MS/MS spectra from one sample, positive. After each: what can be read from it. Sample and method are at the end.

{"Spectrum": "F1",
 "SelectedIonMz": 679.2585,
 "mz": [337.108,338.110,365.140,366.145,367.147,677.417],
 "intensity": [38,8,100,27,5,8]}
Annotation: Formula candidates: C33H43O15+, score 0.40. Eluted at 9.8 min.

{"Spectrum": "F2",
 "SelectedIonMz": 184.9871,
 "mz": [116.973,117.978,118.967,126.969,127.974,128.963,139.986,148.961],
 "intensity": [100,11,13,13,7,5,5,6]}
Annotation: Likely inorganic or metal-containing ion. Eluted at 11.0 min.

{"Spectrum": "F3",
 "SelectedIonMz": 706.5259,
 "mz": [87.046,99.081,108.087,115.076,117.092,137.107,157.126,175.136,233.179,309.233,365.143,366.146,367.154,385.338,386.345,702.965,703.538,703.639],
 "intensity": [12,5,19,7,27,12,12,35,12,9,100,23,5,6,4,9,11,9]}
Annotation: Ion formula probably C41H73NO6P+. This ion alone may not settle the call. Eluted at 9.2 min.

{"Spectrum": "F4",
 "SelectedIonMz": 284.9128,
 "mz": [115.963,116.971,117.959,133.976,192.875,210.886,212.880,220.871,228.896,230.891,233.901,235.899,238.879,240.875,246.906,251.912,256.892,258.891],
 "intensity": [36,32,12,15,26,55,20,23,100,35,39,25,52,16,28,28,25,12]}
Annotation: Likely inorganic or metal-containing ion. Eluted at 11.7 min.

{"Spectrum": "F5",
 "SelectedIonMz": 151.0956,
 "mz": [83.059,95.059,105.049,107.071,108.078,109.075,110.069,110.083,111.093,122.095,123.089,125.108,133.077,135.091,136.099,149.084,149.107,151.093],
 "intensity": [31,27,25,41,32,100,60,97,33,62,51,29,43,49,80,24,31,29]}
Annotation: No confident match or formula. Eluted at 12.1 min.

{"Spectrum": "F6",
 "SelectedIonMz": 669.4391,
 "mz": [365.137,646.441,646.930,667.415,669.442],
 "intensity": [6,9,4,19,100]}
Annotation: Ion formula probably C35H67NaO8P+. This ion alone may not settle the call. Eluted at 9.3 min.

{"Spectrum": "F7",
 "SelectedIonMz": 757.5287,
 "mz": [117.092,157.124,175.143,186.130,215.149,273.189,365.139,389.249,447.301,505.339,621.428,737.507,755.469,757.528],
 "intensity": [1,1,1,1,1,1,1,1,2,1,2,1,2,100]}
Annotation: Ion formula probably C42H75N2NaO6P+. This ion alone may not settle the call. Eluted at 9.4 min.
Fragment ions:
- 117.092: C6H13O2+
- 157.124: C9H17O2+
- 175.143: C8H19N2O2+
- 273.189: C18H25O2+
- 757.528: C42H75N2NaO6P+ (precursor)

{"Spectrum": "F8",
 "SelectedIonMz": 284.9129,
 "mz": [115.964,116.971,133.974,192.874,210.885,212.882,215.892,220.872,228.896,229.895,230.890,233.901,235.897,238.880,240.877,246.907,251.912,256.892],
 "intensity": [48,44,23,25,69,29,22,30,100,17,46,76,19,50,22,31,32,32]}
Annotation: Likely inorganic or metal-containing ion. Eluted at 11.1 min.

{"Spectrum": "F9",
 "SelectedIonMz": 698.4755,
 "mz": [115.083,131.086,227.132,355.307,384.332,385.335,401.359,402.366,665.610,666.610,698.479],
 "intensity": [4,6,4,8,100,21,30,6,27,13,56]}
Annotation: Ion formula probably C38H69NO8P+. This scan alone may not settle the call. Eluted at 9.1 min.

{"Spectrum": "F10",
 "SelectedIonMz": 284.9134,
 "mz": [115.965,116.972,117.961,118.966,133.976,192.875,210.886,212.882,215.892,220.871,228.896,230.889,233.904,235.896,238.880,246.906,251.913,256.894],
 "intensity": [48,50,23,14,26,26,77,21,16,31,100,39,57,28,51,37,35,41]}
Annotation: Likely inorganic or metal-containing ion. Eluted at 10.6 min.

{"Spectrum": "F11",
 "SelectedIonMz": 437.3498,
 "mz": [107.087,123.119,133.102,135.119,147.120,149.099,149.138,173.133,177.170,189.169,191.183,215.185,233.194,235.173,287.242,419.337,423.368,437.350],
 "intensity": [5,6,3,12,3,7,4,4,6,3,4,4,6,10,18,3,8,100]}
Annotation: Precursor loses H2O to 419.337. Small ions: 107.087 C8H11+. Eluted at 8.9 min.

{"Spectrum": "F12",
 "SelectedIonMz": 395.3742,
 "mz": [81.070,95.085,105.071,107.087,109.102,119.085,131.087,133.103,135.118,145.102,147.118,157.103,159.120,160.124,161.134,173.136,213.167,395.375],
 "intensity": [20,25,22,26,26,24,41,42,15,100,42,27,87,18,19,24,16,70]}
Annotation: Small ions: 135.118 C10H15+, 109.102 C8H13+, 107.087 C8H11+. Eluted at 9.2 min.

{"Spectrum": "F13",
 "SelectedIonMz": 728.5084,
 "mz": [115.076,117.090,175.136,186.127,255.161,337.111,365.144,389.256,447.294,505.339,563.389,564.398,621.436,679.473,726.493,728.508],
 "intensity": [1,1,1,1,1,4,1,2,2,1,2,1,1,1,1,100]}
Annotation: Formula candidates: C43H70NO8+, score 0.24. Eluted at 9.2 min.

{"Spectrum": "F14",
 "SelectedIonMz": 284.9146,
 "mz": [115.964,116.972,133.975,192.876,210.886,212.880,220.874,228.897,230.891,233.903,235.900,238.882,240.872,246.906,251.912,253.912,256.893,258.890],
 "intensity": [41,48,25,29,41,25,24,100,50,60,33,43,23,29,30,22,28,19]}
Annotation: Likely inorganic or metal-containing ion. Eluted at 10.1 min.

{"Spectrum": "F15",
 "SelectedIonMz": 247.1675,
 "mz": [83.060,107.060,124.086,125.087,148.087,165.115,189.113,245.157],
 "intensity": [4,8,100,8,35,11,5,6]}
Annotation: Ion formula probably C12H19N6+. Eluted at 12.2 min.
Fragment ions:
- 83.060: C4H7N2+ (loss of C8H12N4)
- 107.060: C6H7N2+ (loss of C6H12N4)
- 124.086: C6H10N3+ (loss of C6H9N3)
- 148.087: C8H10N3+ (loss of C4H9N3)
- 165.115: C8H13N4+ (loss of C4H6N2)
- 189.113: C10H13N4+ (loss of C2H6N2)

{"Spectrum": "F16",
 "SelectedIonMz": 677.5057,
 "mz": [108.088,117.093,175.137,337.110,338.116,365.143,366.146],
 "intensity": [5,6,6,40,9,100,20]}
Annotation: Ion formula probably C37H70N2NaO7+. This scan alone may not settle the call. Eluted at 9.0 min.

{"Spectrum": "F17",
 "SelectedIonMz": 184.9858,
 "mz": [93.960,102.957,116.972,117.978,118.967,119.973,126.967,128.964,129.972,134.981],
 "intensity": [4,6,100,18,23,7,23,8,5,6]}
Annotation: Likely inorganic or metal-containing ion. Eluted at 11.8 min.

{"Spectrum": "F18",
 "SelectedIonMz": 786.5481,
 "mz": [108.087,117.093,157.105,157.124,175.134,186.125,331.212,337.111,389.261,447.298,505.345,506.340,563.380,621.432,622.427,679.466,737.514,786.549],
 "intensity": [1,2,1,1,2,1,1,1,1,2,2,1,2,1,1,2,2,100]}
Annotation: Tentatively the lipid PC O-36:6 (C44H78NO7P, [M+Na]+). This ion alone may not settle the call. Eluted at 9.6 min.
Fragment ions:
- 117.093: C6H13O2+
- 157.124: C9H17O2+
- 175.134: C9H19O3+
- 186.125: C11H17NNa+
- 786.549: C44H78NNaO7P+ (precursor)

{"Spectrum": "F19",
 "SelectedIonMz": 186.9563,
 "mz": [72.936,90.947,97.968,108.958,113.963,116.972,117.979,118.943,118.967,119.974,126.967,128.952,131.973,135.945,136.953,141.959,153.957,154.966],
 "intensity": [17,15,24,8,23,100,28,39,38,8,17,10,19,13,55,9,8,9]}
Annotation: Likely inorganic or metal-containing ion. Eluted at 12.4 min.

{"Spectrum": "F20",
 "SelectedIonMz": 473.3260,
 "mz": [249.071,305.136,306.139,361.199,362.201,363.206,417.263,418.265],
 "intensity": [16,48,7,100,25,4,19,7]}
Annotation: Precursor loses C4H8 to 417.263. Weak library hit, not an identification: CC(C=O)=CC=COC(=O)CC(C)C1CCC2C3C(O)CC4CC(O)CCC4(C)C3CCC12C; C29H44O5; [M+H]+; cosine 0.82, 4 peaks. Eluted at 9.2 min.

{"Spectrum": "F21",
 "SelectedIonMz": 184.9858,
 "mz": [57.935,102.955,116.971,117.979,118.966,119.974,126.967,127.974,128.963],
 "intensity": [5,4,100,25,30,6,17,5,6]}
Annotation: Likely inorganic or metal-containing ion. Eluted at 12.2 min.

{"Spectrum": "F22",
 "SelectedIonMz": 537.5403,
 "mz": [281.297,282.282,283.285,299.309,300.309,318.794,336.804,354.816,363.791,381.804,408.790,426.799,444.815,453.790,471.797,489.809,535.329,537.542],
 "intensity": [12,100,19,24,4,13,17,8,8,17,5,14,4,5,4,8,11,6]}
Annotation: [M+H]+ of C34H68N2O2; a weak lead is N-[2-(hexadecanoylamino)ethyl]hexadecanamide, CCCCCCCCCCCCCCCC(=O)NCCNC(=O)CCCCCCCCCCCCCCC or something close to it. Class: Fatty Acyls. Eluted at 11.3 min.
Fragment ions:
- 281.297: C18H37N2+
- 282.282: C18H36NO+
- 299.309: C18H39N2O+
- 537.542: C34H69N2O2+ (precursor)
Chance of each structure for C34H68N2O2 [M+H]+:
- N-[2-(hexadecanoylamino)ethyl]hexadecanamide, CCCCCCCCCCCCCCCC(=O)NCCNC(=O)CCCCCCCCCCCCCCC 0.65
- not listed 0.35

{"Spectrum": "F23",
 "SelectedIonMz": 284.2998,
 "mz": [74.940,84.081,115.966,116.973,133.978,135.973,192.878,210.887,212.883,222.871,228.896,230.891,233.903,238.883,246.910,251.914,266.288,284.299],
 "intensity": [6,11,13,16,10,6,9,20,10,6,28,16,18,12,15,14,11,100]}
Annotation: Likely inorganic or metal-containing ion. Eluted at 9.2 min.

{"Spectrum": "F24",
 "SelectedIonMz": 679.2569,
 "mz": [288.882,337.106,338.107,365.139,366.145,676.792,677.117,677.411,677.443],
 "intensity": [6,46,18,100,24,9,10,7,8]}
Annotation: Formula candidates: C33H43O15+, score 0.15. Eluted at 11.2 min.

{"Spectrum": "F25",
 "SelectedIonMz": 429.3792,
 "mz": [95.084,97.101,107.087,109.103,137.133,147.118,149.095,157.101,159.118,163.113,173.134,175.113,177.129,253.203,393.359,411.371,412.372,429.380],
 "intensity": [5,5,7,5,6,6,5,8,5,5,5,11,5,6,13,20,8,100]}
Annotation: Precursor loses H2O to 411.371, 2 H2O to 393.359. Small ions: 109.103 C8H13+, 107.087 C8H11+, 97.101 C7H13+. Formula candidates: C23H49N4O3+, score 0.13. Eluted at 9.4 min.

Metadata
Species: Homo sapiens
MS platform: maXis
Preparation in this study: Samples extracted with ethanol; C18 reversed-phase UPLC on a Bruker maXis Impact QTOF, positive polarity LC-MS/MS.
Clinical group: healthy late preterm infant
Method: C18 RP-UPLC maXis Impact positive mode
Material: skin swab
MassIVE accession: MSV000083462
